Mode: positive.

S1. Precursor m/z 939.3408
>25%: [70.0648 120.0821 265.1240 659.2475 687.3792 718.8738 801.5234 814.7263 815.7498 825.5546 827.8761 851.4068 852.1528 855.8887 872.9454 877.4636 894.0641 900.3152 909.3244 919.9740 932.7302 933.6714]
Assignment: Losses from the precursor: CH2O to 909.3244. The spectrum may be mixed. Elutes at 9.9 min. Collision energy 15.

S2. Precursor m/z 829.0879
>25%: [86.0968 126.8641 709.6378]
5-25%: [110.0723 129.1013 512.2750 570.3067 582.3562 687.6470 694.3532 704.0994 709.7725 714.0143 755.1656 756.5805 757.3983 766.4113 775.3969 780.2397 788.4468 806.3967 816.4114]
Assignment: No annotation. The spectrum may be mixed. Elutes at 9.9 min. Collision energy 15.

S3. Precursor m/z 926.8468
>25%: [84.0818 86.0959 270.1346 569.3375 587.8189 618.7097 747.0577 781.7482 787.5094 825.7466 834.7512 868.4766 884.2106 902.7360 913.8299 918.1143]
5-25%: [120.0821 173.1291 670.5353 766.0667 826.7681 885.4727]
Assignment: Unknown. The spectrum may be mixed. Elutes at 10.0 min. Collision energy 15.

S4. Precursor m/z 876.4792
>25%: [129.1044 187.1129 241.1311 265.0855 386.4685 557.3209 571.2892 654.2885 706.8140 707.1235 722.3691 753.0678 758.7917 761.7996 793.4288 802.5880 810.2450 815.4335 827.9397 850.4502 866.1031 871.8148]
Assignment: Not annotated. The spectrum may be mixed. Elutes at 10.0 min. Collision energy 15.

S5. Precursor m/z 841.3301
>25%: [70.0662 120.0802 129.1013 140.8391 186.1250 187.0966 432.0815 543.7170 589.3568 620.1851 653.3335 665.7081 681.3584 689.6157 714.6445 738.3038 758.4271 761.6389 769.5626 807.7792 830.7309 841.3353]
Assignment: Unassigned. The spectrum may be mixed. Elutes at 10.1 min. Collision energy 15.

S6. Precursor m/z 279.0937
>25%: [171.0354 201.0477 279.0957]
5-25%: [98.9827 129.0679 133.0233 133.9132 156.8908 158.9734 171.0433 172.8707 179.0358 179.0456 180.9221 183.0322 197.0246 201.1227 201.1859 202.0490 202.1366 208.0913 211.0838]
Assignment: Tentatively Triphenylphosphine oxide, O=P(c1ccccc1)(c1ccccc1)c1ccccc1 (C18H15OP, [M+H]+). Elutes at 10.3 min. Collision energy 15.
Peaks: 201.0477 C12H10OP+ loss of C6H6
Structure candidates for C18H15OP [M+H]+, most likely first: Triphenylphosphine oxide, O=P(c1ccccc1)(c1ccccc1)c1ccccc1, p=0.62; none of these, p=0.38

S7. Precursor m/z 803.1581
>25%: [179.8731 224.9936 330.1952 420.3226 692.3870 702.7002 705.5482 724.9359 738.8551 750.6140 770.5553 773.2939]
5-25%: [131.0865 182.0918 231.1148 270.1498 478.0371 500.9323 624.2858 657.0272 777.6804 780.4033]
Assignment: No annotation. The spectrum may be mixed. Elutes at 10.3 min. Collision energy 15.

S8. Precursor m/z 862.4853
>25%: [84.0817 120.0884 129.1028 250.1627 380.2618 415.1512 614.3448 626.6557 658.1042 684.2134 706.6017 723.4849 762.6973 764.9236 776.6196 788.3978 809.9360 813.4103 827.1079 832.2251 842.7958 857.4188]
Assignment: No annotation. The spectrum may be mixed. Elutes at 10.3 min. Collision energy 15.

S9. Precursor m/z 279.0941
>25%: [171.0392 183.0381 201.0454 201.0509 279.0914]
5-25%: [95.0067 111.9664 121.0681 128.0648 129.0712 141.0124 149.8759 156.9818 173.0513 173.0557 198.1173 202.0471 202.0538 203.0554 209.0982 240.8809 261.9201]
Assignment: Tentatively Triphenylphosphine oxide, O=P(c1ccccc1)(c1ccccc1)c1ccccc1 (C18H15OP, [M+H]+). Some main peaks are unassigned, so the spectrum may be mixed. Elutes at 10.3 min. Collision energy 15.

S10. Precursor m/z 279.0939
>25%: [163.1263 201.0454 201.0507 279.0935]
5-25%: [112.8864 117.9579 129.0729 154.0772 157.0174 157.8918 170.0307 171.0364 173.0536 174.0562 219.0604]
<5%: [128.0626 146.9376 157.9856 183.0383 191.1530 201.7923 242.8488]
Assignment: Tentatively Triphenylphosphine oxide, O=P(c1ccccc1)(c1ccccc1)c1ccccc1 (C18H15OP, [M+H]+). Elutes at 10.4 min. Collision energy 15.

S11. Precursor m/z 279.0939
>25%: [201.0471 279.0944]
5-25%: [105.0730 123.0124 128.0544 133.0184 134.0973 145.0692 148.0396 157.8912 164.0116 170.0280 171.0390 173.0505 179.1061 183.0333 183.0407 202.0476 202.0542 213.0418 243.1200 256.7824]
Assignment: Tentatively Triphenylphosphine oxide, O=P(c1ccccc1)(c1ccccc1)c1ccccc1 (C18H15OP, [M+H]+). Class: Benzene and substituted derivatives. Elutes at 10.4 min. Collision energy 15.
Peaks: 279.0944 precursor; 201.0471 C12H10OP+ loss of C6H6
Structure candidates for C18H15OP [M+H]+, most likely first: Triphenylphosphine oxide, O=P(c1ccccc1)(c1ccccc1)c1ccccc1, p=0.62; none of these, p=0.38

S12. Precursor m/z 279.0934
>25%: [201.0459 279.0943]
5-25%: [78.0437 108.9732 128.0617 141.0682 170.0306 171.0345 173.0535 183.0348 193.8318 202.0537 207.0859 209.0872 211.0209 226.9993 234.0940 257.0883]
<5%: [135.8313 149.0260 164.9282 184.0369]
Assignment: Tentatively Triphenylphosphine oxide, O=P(c1ccccc1)(c1ccccc1)c1ccccc1 (C18H15OP, [M+H]+). Class: Benzene and substituted derivatives. A better scan would help confirm this. Elutes at 10.5 min. Collision energy 15.
Peaks: 279.0943 precursor; 201.0459 C12H10OP+ loss of C6H6
Structure candidates for C18H15OP [M+H]+, most likely first: Triphenylphosphine oxide, O=P(c1ccccc1)(c1ccccc1)c1ccccc1, p=0.58; none of these, p=0.42

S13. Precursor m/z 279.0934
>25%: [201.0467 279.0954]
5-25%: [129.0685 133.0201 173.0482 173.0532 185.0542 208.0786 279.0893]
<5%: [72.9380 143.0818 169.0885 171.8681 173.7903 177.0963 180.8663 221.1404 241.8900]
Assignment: Likely Triphenylphosphine oxide, O=P(c1ccccc1)(c1ccccc1)c1ccccc1 (C18H15OP, [M+H]+). Class: Benzene and substituted derivatives. Elutes at 10.5 min. Collision energy 15.
Peaks: 279.0954 precursor; 279.0893 precursor; 201.0467 C12H10OP+ from *P(=O)(c1ccccc1)c1ccccc1
Structure candidates for C18H15OP [M+H]+, most likely first: Triphenylphosphine oxide, O=P(c1ccccc1)(c1ccccc1)c1ccccc1, p=0.87; none of these, p=0.13

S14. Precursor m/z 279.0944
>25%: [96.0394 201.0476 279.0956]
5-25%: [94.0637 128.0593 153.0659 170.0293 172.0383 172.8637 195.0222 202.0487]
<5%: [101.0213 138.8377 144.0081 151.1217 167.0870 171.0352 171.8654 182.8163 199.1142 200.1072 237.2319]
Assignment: Tentatively Triphenylphosphine oxide, O=P(c1ccccc1)(c1ccccc1)c1ccccc1 (C18H15OP, [M+H]+). Class: Benzene and substituted derivatives. Elutes at 10.5 min. Collision energy 15.
Peaks: 201.0476 C12H10OP+ loss of C6H6
Structure candidates for C18H15OP [M+H]+, most likely first: Triphenylphosphine oxide, O=P(c1ccccc1)(c1ccccc1)c1ccccc1, p=0.62; none of these, p=0.38

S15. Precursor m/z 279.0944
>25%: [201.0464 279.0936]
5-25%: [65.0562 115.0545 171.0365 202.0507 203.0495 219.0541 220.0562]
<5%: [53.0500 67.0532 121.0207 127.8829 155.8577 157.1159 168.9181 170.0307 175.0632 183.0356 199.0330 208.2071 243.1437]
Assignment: Tentatively Triphenylphosphine oxide, O=P(c1ccccc1)(c1ccccc1)c1ccccc1 (C18H15OP, [M+H]+). Class: Benzene and substituted derivatives. Elutes at 10.5 min. Collision energy 15.
Peaks: 279.0936 precursor; 201.0464 C12H10OP+ loss of C6H6
Structure candidates for C18H15OP [M+H]+, most likely first: Triphenylphosphine oxide, O=P(c1ccccc1)(c1ccccc1)c1ccccc1, p=0.62; none of these, p=0.38

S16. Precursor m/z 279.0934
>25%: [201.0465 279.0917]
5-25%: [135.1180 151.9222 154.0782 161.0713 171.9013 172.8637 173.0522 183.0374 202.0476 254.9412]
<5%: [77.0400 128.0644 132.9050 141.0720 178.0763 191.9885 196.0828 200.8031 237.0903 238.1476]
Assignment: Tentatively Triphenylphosphine oxide, O=P(c1ccccc1)(c1ccccc1)c1ccccc1 (C18H15OP, [M+H]+). Class: Benzene and substituted derivatives. A better scan would help confirm this. Elutes at 10.6 min. Collision energy 15.
Peaks: 279.0917 precursor; 201.0465 C12H10OP+ loss of C6H6
Structure candidates for C18H15OP [M+H]+, most likely first: Triphenylphosphine oxide, O=P(c1ccccc1)(c1ccccc1)c1ccccc1, p=0.58; none of these, p=0.42

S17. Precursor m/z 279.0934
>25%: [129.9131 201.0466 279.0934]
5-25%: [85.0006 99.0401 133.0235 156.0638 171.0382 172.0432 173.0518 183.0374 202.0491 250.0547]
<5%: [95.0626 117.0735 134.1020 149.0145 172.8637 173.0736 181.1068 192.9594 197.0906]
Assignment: Ion formula C18H16OP+; adduct and structure open. Elutes at 10.6 min. Collision energy 15.

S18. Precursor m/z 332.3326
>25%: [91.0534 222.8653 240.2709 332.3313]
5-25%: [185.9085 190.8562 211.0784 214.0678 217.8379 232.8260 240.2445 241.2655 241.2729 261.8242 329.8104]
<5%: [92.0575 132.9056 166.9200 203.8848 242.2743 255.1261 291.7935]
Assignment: Best ion formula, uncertain: C23H42N+. Elutes at 10.6 min. Collision energy 15.

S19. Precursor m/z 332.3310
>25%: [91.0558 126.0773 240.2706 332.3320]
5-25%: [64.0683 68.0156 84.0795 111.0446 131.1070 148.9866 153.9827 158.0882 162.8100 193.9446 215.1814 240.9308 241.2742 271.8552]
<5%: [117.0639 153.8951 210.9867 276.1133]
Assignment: Best ion formula, uncertain: C23H42N+. Elutes at 10.6 min. Collision energy 15.

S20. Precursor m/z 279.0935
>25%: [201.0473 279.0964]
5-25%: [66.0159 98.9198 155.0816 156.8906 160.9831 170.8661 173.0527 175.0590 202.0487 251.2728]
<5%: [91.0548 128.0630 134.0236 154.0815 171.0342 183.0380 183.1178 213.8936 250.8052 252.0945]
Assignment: Tentatively Triphenylphosphine oxide, O=P(c1ccccc1)(c1ccccc1)c1ccccc1 (C18H15OP, [M+H]+). Class: Benzene and substituted derivatives. Elutes at 10.6 min. Collision energy 15.
Peaks: 201.0473 C12H10OP+ loss of C6H6
Structure candidates for C18H15OP [M+H]+, most likely first: Triphenylphosphine oxide, O=P(c1ccccc1)(c1ccccc1)c1ccccc1, p=0.62; none of these, p=0.38

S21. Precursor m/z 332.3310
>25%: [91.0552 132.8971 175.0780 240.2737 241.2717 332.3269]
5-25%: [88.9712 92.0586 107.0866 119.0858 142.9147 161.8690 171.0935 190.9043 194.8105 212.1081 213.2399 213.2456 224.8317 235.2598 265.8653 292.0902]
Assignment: Tentatively Benzyl-dimethyl-tetradecylammonium, CCCCCCCCCCCCCC[N+](C)(C)Cc1ccccc1 or a related isomer (C23H42N, [M]+). Elutes at 10.6 min. Collision energy 15.

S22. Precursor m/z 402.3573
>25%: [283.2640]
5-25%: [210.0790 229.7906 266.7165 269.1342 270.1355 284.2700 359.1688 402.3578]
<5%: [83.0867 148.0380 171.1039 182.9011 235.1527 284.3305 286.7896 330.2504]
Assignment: Best ion formula, uncertain: C23H48NO4+. The call may need more than this one scan. Elutes at 10.6 min. Collision energy 15.
Peaks: 402.3578 precursor; 284.3305 C19H42N+; 283.2640 C18H35O2+
Structure candidates for C23H48NO4 [M]+, most likely first: 2-hexadecanoyloxyethyl-bis(2-hydroxyethyl)-methylazanium, CCCCCCCCCCCCCCCC(=O)OCC[N+](C)(CCO)CCO, p=0.43; none of these, p=0.57

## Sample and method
Acquired on: Waters SYNAPT G2-S
